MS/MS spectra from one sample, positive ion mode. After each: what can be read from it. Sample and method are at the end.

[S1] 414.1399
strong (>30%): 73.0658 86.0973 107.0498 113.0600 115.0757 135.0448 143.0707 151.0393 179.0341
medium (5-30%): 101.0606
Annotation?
Tentative formulas, best first: C18H24NO10+ 0.68; C19H28NO5S2+ 0.16. If C18H24NO10+: fragment formulas: 179.0341 C9H7O4+, 151.0393 C8H7O3+, 135.0448 C8H7O2+, 113.0600 C6H9O2+. Eluted at 278 s.

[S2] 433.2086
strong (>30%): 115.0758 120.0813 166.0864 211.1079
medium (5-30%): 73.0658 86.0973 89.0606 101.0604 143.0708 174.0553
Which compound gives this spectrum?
Low-mass fragments fit 120.0813 C8H10N+, 115.0758 C6H11O2+, 101.0604 C5H9O2+, 89.0606 C4H9O2+, 86.0973 C5H12N+. Possible markers: 120.0813 (phenylalanine immonium), 89.0606 (polyethylene glycol unit), 86.0973 (leucine or isoleucine immonium). Eluted at 278 s.

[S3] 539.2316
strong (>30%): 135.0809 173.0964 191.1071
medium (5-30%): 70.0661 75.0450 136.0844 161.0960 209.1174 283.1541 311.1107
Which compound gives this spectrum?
Low-mass fragments fit 135.0809 C9H11O+. Eluted at 278 s.

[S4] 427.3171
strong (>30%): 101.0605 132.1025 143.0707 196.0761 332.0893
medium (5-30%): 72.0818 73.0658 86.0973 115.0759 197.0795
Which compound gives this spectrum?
Low-mass fragments fit 132.1025 C6H14NO2+, 115.0759 C6H11O2+, 101.0605 C5H9O2+, 86.0973 C5H12N+. Possible markers: 86.0973 (leucine or isoleucine immonium). Eluted at 279 s.

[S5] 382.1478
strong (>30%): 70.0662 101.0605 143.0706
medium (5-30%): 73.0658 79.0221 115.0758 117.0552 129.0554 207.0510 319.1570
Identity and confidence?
Low-mass fragments fit 129.0554 C6H9O3+, 117.0552 C5H9O3+, 115.0758 C6H11O2+, 101.0605 C5H9O2+. Eluted at 280 s.

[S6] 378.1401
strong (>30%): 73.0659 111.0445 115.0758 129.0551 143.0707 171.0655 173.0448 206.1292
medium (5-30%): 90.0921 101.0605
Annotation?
Tentative formulas, best first: C15H24NO10+ 0.47. Low-mass fragments fit 129.0551 C6H9O3+, 115.0758 C6H11O2+, 111.0445 C6H7O2+, 101.0605 C5H9O2+, 90.0921 C4H12NO+. Eluted at 280 s.

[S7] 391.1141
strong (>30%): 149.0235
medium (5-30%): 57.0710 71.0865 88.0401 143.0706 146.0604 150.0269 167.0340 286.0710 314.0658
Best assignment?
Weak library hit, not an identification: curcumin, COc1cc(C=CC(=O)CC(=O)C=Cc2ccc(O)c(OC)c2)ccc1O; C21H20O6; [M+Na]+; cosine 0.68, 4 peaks. Tentative formulas, best first: C18H19N2O8+ 0.24. Low-mass fragments fit 88.0401 C3H6NO2+. Eluted at 280 s.

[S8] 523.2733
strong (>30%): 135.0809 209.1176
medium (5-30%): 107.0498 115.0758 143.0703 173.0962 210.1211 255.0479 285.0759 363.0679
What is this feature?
Low-mass fragments fit 135.0809 C9H11O+, 115.0758 C6H11O2+, 107.0498 C7H7O+. Eluted at 280 s.

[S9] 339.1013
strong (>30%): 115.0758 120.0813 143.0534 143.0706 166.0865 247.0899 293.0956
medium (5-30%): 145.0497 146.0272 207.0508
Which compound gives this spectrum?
Tentative formulas, best first: C15H19N2O5S+ 0.47. Low-mass fragments fit 120.0813 C8H10N+, 115.0758 C6H11O2+. Possible markers: 120.0813 (phenylalanine immonium). Eluted at 280 s.

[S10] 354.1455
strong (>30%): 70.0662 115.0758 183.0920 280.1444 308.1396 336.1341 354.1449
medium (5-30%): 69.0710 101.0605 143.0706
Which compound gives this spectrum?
Tentative formulas, best first: C19H20N3O4+ 0.28. Low-mass fragments fit 115.0758 C6H11O2+, 101.0605 C5H9O2+. Eluted at 284 s.

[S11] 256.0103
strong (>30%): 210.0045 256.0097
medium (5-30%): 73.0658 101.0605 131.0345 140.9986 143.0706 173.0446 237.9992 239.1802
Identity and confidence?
Unassigned. Eluted at 285 s.

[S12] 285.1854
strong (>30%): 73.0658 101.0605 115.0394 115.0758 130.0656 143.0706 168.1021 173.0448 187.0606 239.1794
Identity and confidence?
Low-mass fragments fit 115.0758 C6H11O2+, 101.0605 C5H9O2+. Eluted at 285 s.

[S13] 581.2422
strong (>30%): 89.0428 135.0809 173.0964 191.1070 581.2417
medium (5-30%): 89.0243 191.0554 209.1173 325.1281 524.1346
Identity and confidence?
Low-mass fragments fit 135.0809 C9H11O+, 89.0243 C3H5O3+. Eluted at 286 s.

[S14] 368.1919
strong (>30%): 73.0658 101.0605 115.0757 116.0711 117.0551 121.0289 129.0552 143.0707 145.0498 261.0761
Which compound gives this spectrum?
Tentative formulas, best first: C15H30NO9+ 0.55. If C15H30NO9+: main product ions: 115.0757 C6H11O2+, 101.0605 C5H9O2+, 73.0658 C4H9O+. Eluted at 286 s.

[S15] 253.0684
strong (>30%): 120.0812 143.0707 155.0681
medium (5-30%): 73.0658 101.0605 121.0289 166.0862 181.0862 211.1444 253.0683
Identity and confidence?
Low-mass fragments fit 101.0605 C5H9O2+. Eluted at 288 s.

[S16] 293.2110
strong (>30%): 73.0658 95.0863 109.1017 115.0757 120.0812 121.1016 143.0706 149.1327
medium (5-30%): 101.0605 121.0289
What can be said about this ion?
Tentative formulas, best first: C18H29O3+ 0.60. If C18H29O3+: main product ions: 121.1016 C9H13+, 109.1017 C8H13+, 95.0863 C7H11+. Eluted at 288 s.

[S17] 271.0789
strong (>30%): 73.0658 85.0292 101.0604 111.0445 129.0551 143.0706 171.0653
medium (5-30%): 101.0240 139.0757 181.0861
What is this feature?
Low-mass fragments fit 129.0551 C6H9O3+, 111.0445 C6H7O2+, 101.0604 C5H9O2+, 101.0240 C4H5O3+, 85.0292 C4H5O2+. Eluted at 289 s.

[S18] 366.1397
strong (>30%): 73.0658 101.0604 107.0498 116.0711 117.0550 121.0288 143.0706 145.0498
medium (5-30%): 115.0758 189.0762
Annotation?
Low-mass fragments fit 117.0550 C5H9O3+, 116.0711 C5H10NO2+, 115.0758 C6H11O2+, 107.0498 C7H7O+, 101.0604 C5H9O2+. Eluted at 289 s.

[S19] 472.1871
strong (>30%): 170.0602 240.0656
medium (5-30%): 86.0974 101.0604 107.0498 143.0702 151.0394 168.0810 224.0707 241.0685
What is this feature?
Low-mass fragments fit 107.0498 C7H7O+, 101.0604 C5H9O2+, 86.0974 C5H12N+. Eluted at 289 s.

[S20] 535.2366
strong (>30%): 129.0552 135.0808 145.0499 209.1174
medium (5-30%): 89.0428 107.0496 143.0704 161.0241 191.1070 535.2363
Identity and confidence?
Tentative formulas, best first: C28H39O8S+ 0.08. Low-mass fragments fit 135.0808 C9H11O+, 129.0552 C6H9O3+, 107.0496 C7H7O+. Eluted at 290 s.

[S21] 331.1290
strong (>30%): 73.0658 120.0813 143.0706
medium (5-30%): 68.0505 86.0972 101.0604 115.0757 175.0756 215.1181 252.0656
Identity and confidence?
Low-mass fragments fit 120.0813 C8H10N+, 115.0757 C6H11O2+, 101.0604 C5H9O2+, 86.0972 C5H12N+. Possible markers: 120.0813 (phenylalanine immonium), 86.0972 (leucine or isoleucine immonium). Eluted at 290 s.

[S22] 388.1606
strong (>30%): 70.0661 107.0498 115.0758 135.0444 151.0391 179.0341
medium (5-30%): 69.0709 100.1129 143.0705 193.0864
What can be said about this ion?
Ion formula probably C17H26NO9+. The call may need more than this one scan. Eluted at 291 s.

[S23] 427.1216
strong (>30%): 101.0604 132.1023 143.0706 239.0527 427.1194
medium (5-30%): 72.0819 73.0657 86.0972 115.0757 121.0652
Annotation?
Low-mass fragments fit 132.1023 C6H14NO2+, 121.0652 C8H9O+, 115.0757 C6H11O2+, 101.0604 C5H9O2+, 86.0972 C5H12N+, 73.0657 C4H9O+. Possible markers: 86.0972 (leucine or isoleucine immonium). Eluted at 291 s.

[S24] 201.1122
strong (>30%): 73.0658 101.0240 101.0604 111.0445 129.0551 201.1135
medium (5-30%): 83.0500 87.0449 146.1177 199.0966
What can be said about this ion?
Possibly a dimer of the ion at 101.0604. Low-mass fragments fit 129.0551 C6H9O3+, 111.0445 C6H7O2+, 101.0604 C5H9O2+, 101.0240 C4H5O3+, 87.0449 C4H7O2+, 83.0500 C5H7O+. Eluted at 291 s.

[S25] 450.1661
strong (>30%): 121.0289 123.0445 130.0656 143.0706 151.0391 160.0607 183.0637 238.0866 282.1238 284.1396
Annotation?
Tentative formulas, best first: C24H24N3O6+ 0.86. If right, neutral C24H23N3O6, [M+H]+. If C24H24N3O6+: assigned ions: 284.1396 C16H18N3O2+, 282.1238 C16H16N3O2+, 160.0607 C6H10NO4+, 130.0656 C9H8N+. Eluted at 293 s.

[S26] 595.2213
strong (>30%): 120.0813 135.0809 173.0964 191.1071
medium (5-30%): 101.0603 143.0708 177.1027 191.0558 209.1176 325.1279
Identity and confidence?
Low-mass fragments fit 135.0809 C9H11O+, 120.0813 C8H10N+, 101.0603 C5H9O2+. Possible markers: 120.0813 (phenylalanine immonium). Eluted at 294 s.

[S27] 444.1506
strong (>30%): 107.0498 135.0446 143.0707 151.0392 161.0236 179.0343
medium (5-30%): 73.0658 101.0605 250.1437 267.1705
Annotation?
Tentative formulas, best first: C19H26NO11+ 0.49. Low-mass fragments fit 107.0498 C7H7O+, 101.0605 C5H9O2+. Eluted at 296 s.

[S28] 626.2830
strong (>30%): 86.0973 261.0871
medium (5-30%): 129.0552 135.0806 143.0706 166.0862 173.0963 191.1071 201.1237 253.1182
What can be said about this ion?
Tentative formulas, best first: C34H41N3NaO7+ 0.30. Low-mass fragments fit 129.0552 C6H9O3+, 86.0973 C5H12N+. Possible markers: 86.0973 (leucine or isoleucine immonium). Eluted at 297 s.

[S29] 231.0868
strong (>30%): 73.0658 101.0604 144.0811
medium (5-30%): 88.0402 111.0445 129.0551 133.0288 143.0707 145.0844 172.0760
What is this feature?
Low-mass fragments fit 129.0551 C6H9O3+, 111.0445 C6H7O2+, 101.0604 C5H9O2+, 88.0402 C3H6NO2+. Eluted at 297 s.

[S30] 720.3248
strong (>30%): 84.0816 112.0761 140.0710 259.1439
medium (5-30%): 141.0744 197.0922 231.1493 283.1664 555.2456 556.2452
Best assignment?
Low-mass fragments fit 140.0710 C7H10NO2+, 112.0761 C6H10NO+, 84.0816 C5H10N+. Possible markers: 84.0816 (lysine or pipecolate immonium). Eluted at 298 s.

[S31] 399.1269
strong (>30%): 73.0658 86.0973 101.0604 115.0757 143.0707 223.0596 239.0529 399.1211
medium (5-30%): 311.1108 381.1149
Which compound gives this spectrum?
Tentative formulas, best first: C12H24N4O9P+ 0.26; C17H20N4NaO6+ 0.11. Low-mass fragments fit 115.0757 C6H11O2+, 101.0604 C5H9O2+, 86.0973 C5H12N+. Possible markers: 86.0973 (leucine or isoleucine immonium). Eluted at 299 s.

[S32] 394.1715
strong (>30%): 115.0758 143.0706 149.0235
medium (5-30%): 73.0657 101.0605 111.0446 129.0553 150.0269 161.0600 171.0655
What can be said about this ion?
Low-mass fragments fit 129.0553 C6H9O3+, 115.0758 C6H11O2+, 111.0446 C6H7O2+, 101.0605 C5H9O2+, 73.0657 C4H9O+. Eluted at 299 s.

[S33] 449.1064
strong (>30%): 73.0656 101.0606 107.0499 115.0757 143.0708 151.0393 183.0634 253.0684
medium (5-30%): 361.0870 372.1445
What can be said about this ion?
Low-mass fragments fit 115.0757 C6H11O2+, 107.0499 C7H7O+, 101.0606 C5H9O2+, 73.0656 C4H9O+. Eluted at 299 s.

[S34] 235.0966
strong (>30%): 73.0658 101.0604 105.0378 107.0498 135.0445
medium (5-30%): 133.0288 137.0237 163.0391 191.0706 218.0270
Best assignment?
Main product ions: 107.0498 C7H7O+, 73.0658 C4H9O+. Ion formula probably C13H15O4+. Eluted at 300 s.

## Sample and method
Organism: Fusarium fujikuroi
Acquired on: Q Exactive
Medium: high-nitrogen ICI medium (60 mM NH4NO3)
Treatment: conditioned medium of R. solanacearum GMI1000 (ralsolamycin producer)
Material: culture extract
Dataset: Fusarium
MassIVE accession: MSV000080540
